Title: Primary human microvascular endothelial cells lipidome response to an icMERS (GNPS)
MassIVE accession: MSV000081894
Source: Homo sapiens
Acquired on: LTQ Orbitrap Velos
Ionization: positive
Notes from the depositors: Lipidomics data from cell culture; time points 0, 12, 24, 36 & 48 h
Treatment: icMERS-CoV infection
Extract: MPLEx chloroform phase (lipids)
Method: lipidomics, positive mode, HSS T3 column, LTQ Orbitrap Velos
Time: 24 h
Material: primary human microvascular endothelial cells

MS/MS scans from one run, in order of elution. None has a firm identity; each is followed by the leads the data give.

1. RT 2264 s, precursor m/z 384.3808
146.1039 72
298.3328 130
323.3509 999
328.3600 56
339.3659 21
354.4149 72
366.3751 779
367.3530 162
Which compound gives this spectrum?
Tentative composition C24H50NO2+. A better scan would help confirm this.

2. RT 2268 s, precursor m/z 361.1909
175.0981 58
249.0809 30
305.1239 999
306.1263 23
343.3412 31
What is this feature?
Tentative composition C21H30O3P+. A better scan would help confirm this. Much of the strong signal is not assigned to this ion.

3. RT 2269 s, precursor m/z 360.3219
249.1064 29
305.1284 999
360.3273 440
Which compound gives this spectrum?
Composition C22H43NNaO+; not identified further. This ion alone may not settle the call. Much of the strong signal is not assigned to this ion.

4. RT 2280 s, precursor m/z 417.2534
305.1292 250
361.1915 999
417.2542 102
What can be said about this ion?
C25H38O3P+; most likely C25H37O3P as [M+H]+. No structure assigned. Estimated probability 0.88.
Peaks:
  m/z 305.1292 C17H22O3P+ (C8H16 lost)
  m/z 361.1915 C21H30O3P+ (C4H8 lost)
  m/z 417.2542 C25H38O3P+ precursor
Chance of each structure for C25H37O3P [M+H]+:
  CC(C)(C)c1ccc(OP(C)(=O)Oc2ccc(C(C)(C)C)cc2C(C)(C)C)cc1 (in silico) (8%)
  Cc1ccc(OP(O)Oc2ccc(C(C)(C)C)cc2C(C)(C)C)c(C(C)(C)C)c1 (5%)
  Cc1cc(C(C)(C)C)ccc1OP(O)Oc1ccc(C(C)(C)C)cc1C(C)(C)C (4%)
  none of these (83%)

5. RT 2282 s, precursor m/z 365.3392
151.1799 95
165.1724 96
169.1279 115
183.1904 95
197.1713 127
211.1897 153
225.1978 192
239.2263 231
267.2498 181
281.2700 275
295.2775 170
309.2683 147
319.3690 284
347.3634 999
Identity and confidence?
Composition C24H45O2+; not identified further. A better scan would help confirm this. Much of the strong signal is not assigned to this ion.

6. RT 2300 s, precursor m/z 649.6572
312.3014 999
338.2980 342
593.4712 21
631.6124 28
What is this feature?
Tentative composition C42H85N2O2+. A better scan would help confirm this. Estimated probability 0.78.

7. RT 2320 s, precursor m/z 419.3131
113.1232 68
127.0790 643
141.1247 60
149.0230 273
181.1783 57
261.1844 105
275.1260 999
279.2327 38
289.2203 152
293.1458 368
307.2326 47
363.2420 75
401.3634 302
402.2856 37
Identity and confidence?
Composition C26H43O4+; not identified further. A better scan would help confirm this. Much of the strong signal is not assigned to this ion.

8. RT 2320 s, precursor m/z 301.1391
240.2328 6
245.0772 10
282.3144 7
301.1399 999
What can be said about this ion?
Tentative composition C16H22NaO4+. A better scan would help confirm this.

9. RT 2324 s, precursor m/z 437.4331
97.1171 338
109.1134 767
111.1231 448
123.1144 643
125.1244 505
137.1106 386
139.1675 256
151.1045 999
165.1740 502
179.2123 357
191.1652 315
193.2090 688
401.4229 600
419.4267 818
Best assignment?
Composition C29H57O2+; not identified further. A better scan would help confirm this. Much of the strong signal is not assigned to this ion.

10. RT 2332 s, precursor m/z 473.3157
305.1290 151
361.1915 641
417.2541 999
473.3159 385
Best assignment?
C29H46O3P+; most likely C29H45O3P as [M+H]+. No structure assigned. Estimated probability 0.70.
Peaks:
  m/z 305.1290 C17H22O3P+ (C12H24 lost)
  m/z 361.1915 C21H30O3P+ (C8H16 lost)
  m/z 417.2541 C25H38O3P+ (C4H8 lost)
  m/z 473.3159 C29H46O3P+ precursor
Chance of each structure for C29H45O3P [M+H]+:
  CC(C)(C)c1ccc(OP(C)(=O)Oc2ccc(C(C)(C)C)cc2C(C)(C)C)c(C(C)(C)C)c1 (30%)
  bis(2,4-ditert-butylphenyl) methyl phosphite, COP(Oc1ccc(C(C)(C)C)cc1C(C)(C)C)Oc1ccc(C(C)(C)C)cc1C(C)(C)C (11%)
  Cc1cc(C(C)(C)C)c(OP(O)Oc2ccc(C(C)(C)C)cc2C(C)(C)C)c(C(C)(C)C)c1 (4%)
  Cc1cc(C(C)(C)C)cc(C(C)(C)C)c1OP(O)Oc1ccc(C(C)(C)C)cc1C(C)(C)C (3%)
  none of these (52%)

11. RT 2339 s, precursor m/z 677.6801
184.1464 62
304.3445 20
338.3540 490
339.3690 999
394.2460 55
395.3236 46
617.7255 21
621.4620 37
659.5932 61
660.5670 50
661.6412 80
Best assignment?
Tentative composition C44H87N2O2+. The selected precursor is its M+2 isotope peak.

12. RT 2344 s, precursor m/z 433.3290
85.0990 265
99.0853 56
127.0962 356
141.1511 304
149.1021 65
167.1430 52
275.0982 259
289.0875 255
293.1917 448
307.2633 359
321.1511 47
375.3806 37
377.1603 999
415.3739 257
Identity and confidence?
Tentative composition C27H45O4+. Much of the strong signal is not assigned to this ion.

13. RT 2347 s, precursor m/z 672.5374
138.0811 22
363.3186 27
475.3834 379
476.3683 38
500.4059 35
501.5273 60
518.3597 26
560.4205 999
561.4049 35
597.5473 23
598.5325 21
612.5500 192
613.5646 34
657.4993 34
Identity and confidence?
Tentative composition C38H74NO8+. A better scan would help confirm this.

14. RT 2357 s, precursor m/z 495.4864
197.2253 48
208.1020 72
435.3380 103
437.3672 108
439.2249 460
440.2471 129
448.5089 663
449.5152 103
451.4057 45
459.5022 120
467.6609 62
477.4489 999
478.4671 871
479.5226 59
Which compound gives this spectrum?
Composition C31H63N2O2+; not identified further. A better scan would help confirm this. Much of the strong signal is not assigned to this ion.

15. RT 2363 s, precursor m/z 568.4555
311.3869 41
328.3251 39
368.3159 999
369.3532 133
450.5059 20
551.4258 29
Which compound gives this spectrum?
C33H62NO6+; most likely C33H61NO6 as [M+H]+. No structure assigned. A better scan would help confirm this. Estimated probability 0.79.
Peaks:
  m/z 368.3159 C22H42NO3+
Chance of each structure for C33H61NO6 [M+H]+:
  CCCCCCCCCCCCCCCCCC(=O)OCCN1C(C)(C)CC(OC(=O)CCC(=O)O)CC1(C)C (in silico) (15%)
  none of these (85%)
